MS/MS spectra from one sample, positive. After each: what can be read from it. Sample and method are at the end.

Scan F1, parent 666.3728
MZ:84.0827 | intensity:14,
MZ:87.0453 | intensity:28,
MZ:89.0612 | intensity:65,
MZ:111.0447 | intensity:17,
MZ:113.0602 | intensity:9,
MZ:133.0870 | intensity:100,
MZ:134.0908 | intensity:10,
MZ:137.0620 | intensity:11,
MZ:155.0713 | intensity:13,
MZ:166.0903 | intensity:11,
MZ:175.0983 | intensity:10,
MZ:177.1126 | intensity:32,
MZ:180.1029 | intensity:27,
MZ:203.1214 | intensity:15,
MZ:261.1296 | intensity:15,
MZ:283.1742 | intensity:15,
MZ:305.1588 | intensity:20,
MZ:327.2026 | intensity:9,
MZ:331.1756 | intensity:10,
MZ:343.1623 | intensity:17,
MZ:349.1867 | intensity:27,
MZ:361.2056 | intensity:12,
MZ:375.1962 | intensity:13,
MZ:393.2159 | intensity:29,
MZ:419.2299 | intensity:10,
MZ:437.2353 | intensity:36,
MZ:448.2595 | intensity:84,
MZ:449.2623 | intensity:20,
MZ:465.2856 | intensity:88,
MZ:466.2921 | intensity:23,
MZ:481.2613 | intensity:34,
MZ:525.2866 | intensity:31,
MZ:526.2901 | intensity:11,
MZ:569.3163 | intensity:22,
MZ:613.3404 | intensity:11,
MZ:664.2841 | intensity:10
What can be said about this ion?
By mass alone: 89.0612 C4H9O2+, 87.0453 C4H7O2+, 84.0827 C5H10N+. RT = 241 s

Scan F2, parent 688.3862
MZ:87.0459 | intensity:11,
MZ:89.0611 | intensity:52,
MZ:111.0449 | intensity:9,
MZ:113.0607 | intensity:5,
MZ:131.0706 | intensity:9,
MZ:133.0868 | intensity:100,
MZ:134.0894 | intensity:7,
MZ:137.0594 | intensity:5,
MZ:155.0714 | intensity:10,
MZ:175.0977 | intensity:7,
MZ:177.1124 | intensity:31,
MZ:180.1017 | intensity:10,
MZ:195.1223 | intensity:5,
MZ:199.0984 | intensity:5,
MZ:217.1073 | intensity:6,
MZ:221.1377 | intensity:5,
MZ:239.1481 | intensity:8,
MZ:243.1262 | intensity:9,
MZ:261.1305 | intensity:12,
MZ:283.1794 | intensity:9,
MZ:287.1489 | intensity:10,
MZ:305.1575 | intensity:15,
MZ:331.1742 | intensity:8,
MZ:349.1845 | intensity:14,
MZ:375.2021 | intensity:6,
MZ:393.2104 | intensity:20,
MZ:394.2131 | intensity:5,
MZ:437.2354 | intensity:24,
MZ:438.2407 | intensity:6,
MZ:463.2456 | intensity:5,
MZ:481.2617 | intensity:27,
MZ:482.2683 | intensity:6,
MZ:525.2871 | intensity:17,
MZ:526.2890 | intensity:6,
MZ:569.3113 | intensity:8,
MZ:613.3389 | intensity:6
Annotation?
By mass alone: 89.0611 C4H9O2+, 87.0459 C4H7O2+. RT = 241 s

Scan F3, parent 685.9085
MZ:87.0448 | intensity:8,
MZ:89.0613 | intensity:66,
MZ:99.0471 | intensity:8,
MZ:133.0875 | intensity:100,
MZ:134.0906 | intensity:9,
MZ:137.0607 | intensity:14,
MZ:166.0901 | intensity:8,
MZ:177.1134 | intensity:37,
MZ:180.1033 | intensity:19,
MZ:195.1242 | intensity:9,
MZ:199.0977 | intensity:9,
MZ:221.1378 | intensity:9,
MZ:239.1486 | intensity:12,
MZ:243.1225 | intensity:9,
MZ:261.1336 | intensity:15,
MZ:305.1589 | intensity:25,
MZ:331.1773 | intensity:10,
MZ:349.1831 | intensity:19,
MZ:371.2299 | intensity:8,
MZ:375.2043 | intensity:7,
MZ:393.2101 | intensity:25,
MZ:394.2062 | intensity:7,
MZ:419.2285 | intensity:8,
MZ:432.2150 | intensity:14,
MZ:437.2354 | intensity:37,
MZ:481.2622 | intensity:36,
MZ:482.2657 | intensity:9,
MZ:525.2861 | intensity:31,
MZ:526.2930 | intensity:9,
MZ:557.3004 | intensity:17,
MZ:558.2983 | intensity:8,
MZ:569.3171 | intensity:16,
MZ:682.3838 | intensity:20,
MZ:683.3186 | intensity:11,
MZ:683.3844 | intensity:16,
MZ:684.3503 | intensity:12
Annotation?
By mass alone: 89.0613 C4H9O2+, 87.0448 C4H7O2+. RT = 242 s

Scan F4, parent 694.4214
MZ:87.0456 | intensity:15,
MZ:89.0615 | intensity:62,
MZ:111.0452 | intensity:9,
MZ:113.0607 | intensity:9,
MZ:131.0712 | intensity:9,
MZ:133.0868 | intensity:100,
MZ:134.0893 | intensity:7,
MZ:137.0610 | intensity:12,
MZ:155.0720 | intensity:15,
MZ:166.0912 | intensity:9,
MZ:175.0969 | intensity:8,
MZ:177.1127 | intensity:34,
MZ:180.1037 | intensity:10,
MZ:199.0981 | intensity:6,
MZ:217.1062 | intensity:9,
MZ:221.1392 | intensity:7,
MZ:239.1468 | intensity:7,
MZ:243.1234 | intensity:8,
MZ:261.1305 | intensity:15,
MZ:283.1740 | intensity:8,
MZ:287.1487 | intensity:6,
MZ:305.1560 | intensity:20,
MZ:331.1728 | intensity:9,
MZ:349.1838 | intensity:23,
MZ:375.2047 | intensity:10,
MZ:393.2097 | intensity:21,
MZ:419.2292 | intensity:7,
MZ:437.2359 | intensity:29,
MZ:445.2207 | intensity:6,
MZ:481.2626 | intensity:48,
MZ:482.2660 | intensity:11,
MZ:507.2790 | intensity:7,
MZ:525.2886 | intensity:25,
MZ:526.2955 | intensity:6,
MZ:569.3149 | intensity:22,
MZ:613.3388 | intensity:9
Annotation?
By mass alone: 89.0615 C4H9O2+, 87.0456 C4H7O2+. RT = 242 s

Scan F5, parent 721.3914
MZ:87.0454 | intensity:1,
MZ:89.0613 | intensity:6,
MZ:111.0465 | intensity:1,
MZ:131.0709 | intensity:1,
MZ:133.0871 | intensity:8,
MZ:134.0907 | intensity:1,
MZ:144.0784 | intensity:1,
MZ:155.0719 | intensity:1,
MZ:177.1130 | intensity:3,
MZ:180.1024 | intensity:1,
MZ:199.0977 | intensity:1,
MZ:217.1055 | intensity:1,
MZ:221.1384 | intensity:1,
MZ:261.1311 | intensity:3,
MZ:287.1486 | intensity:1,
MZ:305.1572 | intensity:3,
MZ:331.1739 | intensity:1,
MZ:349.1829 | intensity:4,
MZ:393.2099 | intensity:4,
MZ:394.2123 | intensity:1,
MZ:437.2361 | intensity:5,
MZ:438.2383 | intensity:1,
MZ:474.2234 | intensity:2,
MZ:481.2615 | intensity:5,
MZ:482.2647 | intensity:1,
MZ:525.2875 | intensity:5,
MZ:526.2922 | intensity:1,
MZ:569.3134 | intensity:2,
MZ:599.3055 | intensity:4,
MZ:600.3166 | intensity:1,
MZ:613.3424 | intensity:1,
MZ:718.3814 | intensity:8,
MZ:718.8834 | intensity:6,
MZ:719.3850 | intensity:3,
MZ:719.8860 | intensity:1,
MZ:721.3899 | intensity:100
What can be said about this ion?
By mass alone: 111.0465 C6H7O2+, 89.0613 C4H9O2+, 87.0454 C4H7O2+. RT = 243 s

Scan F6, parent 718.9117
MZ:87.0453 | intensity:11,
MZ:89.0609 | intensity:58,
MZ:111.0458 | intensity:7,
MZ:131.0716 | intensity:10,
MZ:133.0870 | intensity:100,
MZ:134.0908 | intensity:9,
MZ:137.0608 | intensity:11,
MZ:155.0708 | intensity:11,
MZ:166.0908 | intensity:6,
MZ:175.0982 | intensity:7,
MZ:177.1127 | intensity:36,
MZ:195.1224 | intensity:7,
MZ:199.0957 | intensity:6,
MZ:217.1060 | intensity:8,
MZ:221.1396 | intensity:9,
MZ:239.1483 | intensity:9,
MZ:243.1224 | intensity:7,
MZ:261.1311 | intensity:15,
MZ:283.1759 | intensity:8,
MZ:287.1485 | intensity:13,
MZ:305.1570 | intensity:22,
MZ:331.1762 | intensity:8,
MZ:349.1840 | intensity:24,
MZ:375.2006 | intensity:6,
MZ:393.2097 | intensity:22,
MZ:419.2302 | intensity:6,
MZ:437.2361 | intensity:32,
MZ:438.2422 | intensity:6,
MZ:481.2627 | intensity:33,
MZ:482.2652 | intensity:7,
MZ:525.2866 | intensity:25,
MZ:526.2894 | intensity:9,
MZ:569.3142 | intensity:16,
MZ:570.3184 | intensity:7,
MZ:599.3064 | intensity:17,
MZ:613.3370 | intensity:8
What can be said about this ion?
By mass alone: 89.0609 C4H9O2+, 87.0453 C4H7O2+. RT = 243 s

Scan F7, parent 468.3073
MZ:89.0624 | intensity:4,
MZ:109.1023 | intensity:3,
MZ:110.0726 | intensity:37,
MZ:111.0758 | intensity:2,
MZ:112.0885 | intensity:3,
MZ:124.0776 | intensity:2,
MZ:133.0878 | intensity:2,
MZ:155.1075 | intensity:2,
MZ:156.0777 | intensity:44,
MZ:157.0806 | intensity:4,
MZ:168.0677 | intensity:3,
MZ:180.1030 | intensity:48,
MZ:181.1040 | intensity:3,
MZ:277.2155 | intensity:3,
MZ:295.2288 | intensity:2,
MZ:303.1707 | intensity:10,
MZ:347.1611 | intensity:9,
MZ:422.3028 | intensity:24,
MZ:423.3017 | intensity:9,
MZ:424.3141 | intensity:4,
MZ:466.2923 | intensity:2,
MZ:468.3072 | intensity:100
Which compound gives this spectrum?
Ion formula probably C24H42N3O6+. RT = 243 s.
Peak assignments: 468.3072 precursor; 422.3028 C23H40N3O4+ (CH2O2 lost); 295.2288 C18H31O3+; 180.1030 C10H14NO2+; 168.0677 C8H10NO3+; 156.0777 C6H10N3O2+; 155.1075 C9H15O2+; 124.0776 C7H10NO+; 112.0885 C5H10N3+; 110.0726 C5H8N3+; 109.1023 C8H13+

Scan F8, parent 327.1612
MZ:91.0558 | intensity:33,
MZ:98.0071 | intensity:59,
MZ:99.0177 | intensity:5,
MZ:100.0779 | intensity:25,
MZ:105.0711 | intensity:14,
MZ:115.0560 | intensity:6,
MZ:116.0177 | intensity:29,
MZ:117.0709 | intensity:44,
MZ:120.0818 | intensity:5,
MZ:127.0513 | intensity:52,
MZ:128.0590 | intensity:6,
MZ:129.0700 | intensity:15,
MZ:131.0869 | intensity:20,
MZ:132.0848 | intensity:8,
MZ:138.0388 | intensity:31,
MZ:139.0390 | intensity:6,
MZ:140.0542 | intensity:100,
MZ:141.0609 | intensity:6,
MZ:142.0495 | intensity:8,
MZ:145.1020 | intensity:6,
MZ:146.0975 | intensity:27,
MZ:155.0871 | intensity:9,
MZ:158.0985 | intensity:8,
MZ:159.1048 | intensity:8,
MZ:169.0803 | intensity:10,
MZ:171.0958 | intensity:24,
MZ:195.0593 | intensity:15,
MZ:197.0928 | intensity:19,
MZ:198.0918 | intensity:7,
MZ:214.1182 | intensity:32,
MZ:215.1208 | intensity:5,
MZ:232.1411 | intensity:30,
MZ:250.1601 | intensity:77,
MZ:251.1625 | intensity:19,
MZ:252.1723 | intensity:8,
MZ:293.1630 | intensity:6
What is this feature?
By mass alone: 155.0871 C12H11+, 131.0869 C10H11+, 120.0818 C8H10N+, 117.0709 C9H9+, 105.0711 C8H9+, 100.0779 C5H10NO+. RT = 244 s

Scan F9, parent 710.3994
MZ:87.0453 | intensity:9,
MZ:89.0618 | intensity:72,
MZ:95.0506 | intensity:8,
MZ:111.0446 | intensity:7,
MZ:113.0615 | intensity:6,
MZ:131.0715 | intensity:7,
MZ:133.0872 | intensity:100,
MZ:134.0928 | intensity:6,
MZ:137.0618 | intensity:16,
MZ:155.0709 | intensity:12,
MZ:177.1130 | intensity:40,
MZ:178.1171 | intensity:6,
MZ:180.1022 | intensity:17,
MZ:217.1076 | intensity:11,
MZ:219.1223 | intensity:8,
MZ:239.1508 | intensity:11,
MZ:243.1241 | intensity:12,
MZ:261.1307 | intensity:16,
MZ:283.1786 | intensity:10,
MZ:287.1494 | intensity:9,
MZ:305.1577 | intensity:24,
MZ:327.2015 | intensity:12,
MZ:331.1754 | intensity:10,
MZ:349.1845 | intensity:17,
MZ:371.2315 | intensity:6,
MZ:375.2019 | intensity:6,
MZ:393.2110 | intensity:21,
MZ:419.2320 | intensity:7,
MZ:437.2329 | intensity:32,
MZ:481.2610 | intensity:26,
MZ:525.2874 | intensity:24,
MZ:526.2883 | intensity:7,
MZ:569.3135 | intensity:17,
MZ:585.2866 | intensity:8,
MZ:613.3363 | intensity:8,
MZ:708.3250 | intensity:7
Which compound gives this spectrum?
By mass alone: 89.0618 C4H9O2+, 87.0453 C4H7O2+. RT = 244 s

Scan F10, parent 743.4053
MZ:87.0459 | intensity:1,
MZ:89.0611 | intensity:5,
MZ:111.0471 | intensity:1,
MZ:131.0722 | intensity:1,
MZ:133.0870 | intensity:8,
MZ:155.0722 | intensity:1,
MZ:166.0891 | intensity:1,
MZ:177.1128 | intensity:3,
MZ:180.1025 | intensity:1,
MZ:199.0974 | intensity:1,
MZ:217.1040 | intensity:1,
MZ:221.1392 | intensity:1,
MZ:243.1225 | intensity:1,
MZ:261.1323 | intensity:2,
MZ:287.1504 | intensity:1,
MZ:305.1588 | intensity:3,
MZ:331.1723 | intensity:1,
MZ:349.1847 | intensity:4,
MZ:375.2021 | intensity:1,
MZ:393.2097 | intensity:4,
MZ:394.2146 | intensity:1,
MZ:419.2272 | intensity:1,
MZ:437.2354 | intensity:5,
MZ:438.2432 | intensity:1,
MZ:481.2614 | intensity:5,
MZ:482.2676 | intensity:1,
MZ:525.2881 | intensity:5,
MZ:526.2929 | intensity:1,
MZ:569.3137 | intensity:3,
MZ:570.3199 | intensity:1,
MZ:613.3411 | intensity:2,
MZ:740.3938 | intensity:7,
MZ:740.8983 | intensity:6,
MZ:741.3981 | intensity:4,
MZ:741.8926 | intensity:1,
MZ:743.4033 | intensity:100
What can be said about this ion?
By mass alone: 89.0611 C4H9O2+, 87.0459 C4H7O2+. RT = 245 s

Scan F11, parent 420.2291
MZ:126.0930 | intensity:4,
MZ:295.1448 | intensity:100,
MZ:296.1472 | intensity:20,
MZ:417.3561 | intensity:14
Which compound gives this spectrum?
C25H30N3O3+; most likely C25H29N3O3 as [M+H]+. No structure assigned. A better scan would help confirm this. RT = 245 s.
Peak assignments: 295.1448 C18H19N2O2+; 126.0930 C7H12NO+

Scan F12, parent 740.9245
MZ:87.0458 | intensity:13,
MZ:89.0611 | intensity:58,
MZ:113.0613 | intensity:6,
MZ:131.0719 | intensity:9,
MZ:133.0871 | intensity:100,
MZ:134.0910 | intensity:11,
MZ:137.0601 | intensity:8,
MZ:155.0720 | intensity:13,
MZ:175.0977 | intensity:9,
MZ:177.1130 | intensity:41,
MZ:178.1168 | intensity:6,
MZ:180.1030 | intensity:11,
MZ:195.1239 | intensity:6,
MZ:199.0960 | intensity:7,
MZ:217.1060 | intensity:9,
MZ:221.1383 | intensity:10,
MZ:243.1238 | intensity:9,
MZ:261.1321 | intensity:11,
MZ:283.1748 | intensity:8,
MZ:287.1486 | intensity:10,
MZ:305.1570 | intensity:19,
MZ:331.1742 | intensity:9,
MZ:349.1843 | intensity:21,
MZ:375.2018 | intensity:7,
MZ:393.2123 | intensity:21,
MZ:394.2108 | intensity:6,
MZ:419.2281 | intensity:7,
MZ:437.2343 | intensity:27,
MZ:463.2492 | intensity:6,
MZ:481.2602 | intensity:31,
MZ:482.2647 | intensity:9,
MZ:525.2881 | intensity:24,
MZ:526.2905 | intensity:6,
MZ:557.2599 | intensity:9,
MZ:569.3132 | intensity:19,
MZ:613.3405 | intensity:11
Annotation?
By mass alone: 89.0611 C4H9O2+, 87.0458 C4H7O2+. RT = 245 s

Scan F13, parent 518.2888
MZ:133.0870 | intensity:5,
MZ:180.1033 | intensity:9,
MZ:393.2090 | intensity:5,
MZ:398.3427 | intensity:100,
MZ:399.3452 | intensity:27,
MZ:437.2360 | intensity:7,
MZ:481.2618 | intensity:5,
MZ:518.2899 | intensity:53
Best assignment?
Ion formula probably C27H45NNaO5S+. This ion alone may not settle the call. RT = 247 s.
Peak assignments: 518.2899 precursor; 398.3427 C25H45NNaO+; 180.1033 C10H14NO2+

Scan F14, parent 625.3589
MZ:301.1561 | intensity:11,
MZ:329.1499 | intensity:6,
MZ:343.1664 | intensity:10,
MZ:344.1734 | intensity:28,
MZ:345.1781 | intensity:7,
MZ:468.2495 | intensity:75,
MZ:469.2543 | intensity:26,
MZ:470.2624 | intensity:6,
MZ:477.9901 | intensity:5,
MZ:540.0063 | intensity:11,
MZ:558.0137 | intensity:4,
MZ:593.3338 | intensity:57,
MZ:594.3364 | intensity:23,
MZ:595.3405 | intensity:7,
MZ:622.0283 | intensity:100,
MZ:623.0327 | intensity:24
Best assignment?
C34H49N4O7+; most likely C34H48N4O7 as [M+H]+. No structure assigned. RT = 250 s

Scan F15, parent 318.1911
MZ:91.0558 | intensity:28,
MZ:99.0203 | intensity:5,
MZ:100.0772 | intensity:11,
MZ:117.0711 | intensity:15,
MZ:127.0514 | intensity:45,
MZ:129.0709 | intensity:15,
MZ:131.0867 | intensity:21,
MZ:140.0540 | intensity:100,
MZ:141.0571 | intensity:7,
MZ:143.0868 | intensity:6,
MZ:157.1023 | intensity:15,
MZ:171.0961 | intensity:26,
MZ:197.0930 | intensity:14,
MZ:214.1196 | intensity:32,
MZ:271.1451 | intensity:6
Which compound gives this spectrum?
By mass alone: 143.0868 C11H11+, 131.0867 C10H11+, 129.0709 C10H9+, 117.0711 C9H9+. RT = 251 s

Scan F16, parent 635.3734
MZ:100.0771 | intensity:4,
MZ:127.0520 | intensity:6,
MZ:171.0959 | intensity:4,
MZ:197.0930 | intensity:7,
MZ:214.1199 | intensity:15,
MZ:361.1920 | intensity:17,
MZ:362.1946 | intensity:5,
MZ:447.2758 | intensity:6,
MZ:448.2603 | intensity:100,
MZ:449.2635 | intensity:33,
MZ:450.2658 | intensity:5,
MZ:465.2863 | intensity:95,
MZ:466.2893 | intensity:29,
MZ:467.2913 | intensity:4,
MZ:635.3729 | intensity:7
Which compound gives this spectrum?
Likely CC(C)c1nc(CN(C)C(=O)NC(CCN2CCOCC2)C(=O)NC(CCC(N)Cc2ccccc2)Cc2ccccc2)cs1 (C35H50N6O3S, [M+H]+). Likely class: Carboxylic acids and derivatives. RT = 251 s.
Peak assignments: 635.3729 precursor; 361.1920 C23H25N2O2+; 214.1199 C9H16N3O3+; 197.0930 C9H13N2O3+; 171.0959 C8H15N2S+ (*N(C)Cc1csc(C(C)C)n1); 127.0520 C5H7N2O2+; 100.0771 C5H10NO+ methylene-morpholinium
Candidates for C35H50N6O3S [M+H]+, with the chance of each: CC(C)c1nc(CN(C)C(=O)NC(CCN2CCOCC2)C(=O)NC(CCC(N)Cc2ccccc2)Cc2ccccc2)cs1: 77%; other: 23%

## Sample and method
Species: Homo sapiens
Mass spectrometer: maXis
Preparation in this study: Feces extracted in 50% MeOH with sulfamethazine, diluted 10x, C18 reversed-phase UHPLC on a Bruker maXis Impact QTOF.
Treatment: with buffer
Method: C18 RP-UHPLC, Bruker maXis Impact
Material: feces
Extract: 50% methanol
Clinical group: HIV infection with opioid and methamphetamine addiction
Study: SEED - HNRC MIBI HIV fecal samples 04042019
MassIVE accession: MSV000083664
